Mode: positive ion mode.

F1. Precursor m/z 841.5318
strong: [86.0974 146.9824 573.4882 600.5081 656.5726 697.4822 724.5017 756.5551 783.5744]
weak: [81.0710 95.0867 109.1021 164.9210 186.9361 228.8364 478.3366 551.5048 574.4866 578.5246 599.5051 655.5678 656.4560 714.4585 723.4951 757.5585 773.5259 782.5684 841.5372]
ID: Low-mass fragments fit 95.0867 C7H11+, 86.0974 C5H12N+. tR 10.1 min. CE 25.

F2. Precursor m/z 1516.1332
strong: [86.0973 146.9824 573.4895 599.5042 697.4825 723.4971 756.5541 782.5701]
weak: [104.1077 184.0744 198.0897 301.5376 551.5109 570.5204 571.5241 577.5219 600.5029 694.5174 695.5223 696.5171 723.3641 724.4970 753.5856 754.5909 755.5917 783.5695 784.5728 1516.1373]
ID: Ion formula probably C84H161N2O16P2+. Another ion of the same compound would help confirm this. Much of the strong signal is not assigned to this ion. tR 10.1 min. CE 25.

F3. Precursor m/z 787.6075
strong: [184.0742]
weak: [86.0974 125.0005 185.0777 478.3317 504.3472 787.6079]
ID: Ion formula C44H85NO8P+; adduct and structure open. Likely class: Glycerophospholipids. What was isolated is the M+1 isotope of that ion. tR 10.2 min. CE 25.

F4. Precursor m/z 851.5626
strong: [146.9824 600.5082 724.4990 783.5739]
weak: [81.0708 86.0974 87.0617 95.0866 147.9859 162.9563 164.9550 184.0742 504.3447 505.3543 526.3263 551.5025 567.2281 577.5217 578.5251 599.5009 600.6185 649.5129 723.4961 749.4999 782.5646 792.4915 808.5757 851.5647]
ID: Neutral losses: C3H9N to 792.4915. Low-mass fragments fit 86.0974 C5H12N+. tR 10.3 min. CE 25.

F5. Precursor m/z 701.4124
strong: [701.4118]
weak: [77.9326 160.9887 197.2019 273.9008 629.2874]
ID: Ion formula C42H63KO4P+; adduct and structure open. Another ion of the same compound would help confirm this. tR 10.5 min. CE 25.

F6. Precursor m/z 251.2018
strong: [95.0865 [C7H11+] 215.1797 251.2016 [C16H27O2+ (precursor)]]
weak: [79.0552 [C6H7+] 81.0709 [C6H9+] 93.0708 [C7H9+] 97.0656 [C6H9O+] 99.0811 [C6H11O+] 107.0863 [C8H11+] 109.0658 [C7H9O+] 109.1022 [C8H13+] 113.0974 [C7H13O+] 119.0864 [C9H11+] 121.1019 [C9H13+] 127.1122 [C8H15O+] 131.0864 [C10H11+] 133.1019 [C10H13+] 135.0813 [C9H11O+] 135.1177 [C10H15+] 145.1027 147.1174 [C11H15+] 149.0968 [C10H13O+] 149.1340 [C11H17+] 167.1072 [C10H15O2+ (C6H12 lost)] 173.1337 [C13H17+ (C3H10O2 lost)] 233.1550 233.1905 241.9889]
ID: Ion formula C16H27O2+; adduct and structure open. tR 10.3 min. CE 25.

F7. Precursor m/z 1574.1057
strong: [184.0742]
weak: [86.0974 [C5H12N+] 146.9825 [C2H5NaO4P+] 185.0776 186.0786 198.0900 504.3470 577.5209 599.5040 723.4967 760.5886 761.5923 762.5942 782.5701 810.6047 811.6071 812.6115 813.6185]
ID: A weak lead: PE O-40:7, C45H78NO7P, [2M+Na]+. Another ion of the same compound would help confirm this. tR 10.2 min. CE 25.

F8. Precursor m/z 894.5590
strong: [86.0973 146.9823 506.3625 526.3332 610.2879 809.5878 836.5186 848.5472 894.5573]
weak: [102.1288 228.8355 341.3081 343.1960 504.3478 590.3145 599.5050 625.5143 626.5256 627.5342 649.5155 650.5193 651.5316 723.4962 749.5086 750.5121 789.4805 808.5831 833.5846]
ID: Low-mass fragments fit 102.1288 C6H16N+, 86.0973 C5H12N+. tR 10.3 min. CE 25.

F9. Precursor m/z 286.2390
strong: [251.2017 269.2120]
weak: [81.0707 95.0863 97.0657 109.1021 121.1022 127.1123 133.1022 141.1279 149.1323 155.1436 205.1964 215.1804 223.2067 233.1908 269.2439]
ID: C16H32NO3+; most likely C16H28O3 as [M+NH4]+. No structure assigned. tR 10.4 min. CE 25.

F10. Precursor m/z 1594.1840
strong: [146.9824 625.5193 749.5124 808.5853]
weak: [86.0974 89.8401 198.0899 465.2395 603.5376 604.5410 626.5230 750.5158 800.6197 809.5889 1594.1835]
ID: Ion formula probably C88H168N2NaO16P2+. Another ion of the same compound would help confirm this. Much of the strong signal is not assigned to this ion. tR 10.4 min. CE 25.

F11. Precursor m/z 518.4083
strong: [227.1290 [C12H19O4+] 245.1394 313.2745 483.3718 [C28H51O6+ (H2O + NH3 lost)]]
weak: [86.9461 125.0970 [C8H13O+] 185.1091 189.1131 [C9H17O4+] 211.1326 229.7997 245.1027 279.0514 341.2673 479.6541]
ID: Ion formula probably C28H56NO7+. tR 10.0 min. CE 25.

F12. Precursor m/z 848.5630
strong: [86.0974 [C5H12N+] 162.9564 [C2H5KO4P+] 184.0742 789.4861 848.5591 [C46H84KNO8P+ (precursor)]]
weak: [146.9826 341.3071 478.3307 504.3464 577.5209 599.5022 600.5075 627.5384 [C41H71O4+] 665.4938 723.4997 782.5664 783.5732 844.5396 845.5524]
ID: Ion formula C46H84KNO8P+; adduct and structure open. Another ion of the same compound would help confirm this. tR 10.2 min. CE 25.

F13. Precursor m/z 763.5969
strong: [184.0742 [C5H15NO4P+] 185.0776 186.0786]
weak: [86.0974 [C5H12N+] 125.0006 187.0819 763.5980 [C41H84N2O8P+ (precursor)]]
ID: Ion formula probably C41H84N2O8P+. tR 10.1 min. CE 25.

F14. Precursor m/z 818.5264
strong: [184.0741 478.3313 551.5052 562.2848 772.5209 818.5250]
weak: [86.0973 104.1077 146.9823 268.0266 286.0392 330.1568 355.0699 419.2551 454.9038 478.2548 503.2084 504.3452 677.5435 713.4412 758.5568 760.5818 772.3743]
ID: Low-mass fragments fit 104.1077 C5H14NO+, 86.0973 C5H12N+. tR 10.1 min. CE 25.

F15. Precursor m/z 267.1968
strong: [95.0863 [C7H11+] 249.1860 267.1970 [C16H27O3+ (precursor)]]
weak: [81.0708 [C6H9+] 83.0863 [C6H11+] 85.1021 [C6H13+] 93.0709 [C7H9+] 97.0657 [C6H9O+] 107.0864 [C8H11+] 109.1021 [C8H13+] 113.0965 [C7H13O+] 119.0863 [C9H11+] 121.1020 [C9H13+] 123.0813 [C8H11O+] 133.1014 [C10H13+] 135.1181 [C10H15+] 137.0600 [C8H9O2+] 137.0966 [C9H13O+] 147.1180 [C11H15+] 151.1124 [C10H15O+] 165.1281 [C11H17O+] 189.1647 [C14H21+ (C2H6O3 lost)] 203.1809 [C15H23+ (CH2O2 + H2O lost)] 213.1655 [C16H21+ (3 H2O lost)] 221.1912 [C15H25O+ (CH2O2 lost)] 231.1750 239.2012 249.1543]
ID: Ion formula C16H27O3+; adduct and structure open. tR 10.0 min. CE 25.

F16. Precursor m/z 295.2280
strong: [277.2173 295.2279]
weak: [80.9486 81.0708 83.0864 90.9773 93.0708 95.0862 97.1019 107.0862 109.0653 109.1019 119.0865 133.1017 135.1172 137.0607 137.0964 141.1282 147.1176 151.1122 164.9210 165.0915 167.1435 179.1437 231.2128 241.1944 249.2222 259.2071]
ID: Ion formula C18H31O3+; adduct and structure open. tR 10.3 min. CE 25.

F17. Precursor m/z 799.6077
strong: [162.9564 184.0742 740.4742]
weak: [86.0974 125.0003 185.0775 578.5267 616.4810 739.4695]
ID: Ion formula probably C45H85NO8P+. The spectrum may be mixed. tR 10.1 min. CE 25.

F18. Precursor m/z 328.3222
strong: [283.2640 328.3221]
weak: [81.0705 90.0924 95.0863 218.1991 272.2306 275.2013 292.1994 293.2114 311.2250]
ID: Ion formula probably C20H42NO2+. This spectrum alone may not be enough to confirm it. tR 10.1 min. CE 25.

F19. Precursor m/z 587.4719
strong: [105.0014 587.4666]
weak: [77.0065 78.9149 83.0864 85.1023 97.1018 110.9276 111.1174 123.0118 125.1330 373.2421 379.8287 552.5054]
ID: Low-mass fragments fit 125.1330 C9H17+, 111.1174 C8H15+, 97.1018 C7H13+, 85.1023 C6H13+, 83.0864 C6H11+. tR 10.4 min. CE 25.

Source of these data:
Species: Mus musculus
MS platform: Thermo Q Exactive Plus Orbitrap
Run details: time: 16 weeks; genotype: wild type; method: positive mode, reversed phase C18; treatment: normal diet; material: liver; chromatography: Reversed phase; ACQUITY UPLC CSH C18 (100 x 2.1mm,1.7um)
Dataset: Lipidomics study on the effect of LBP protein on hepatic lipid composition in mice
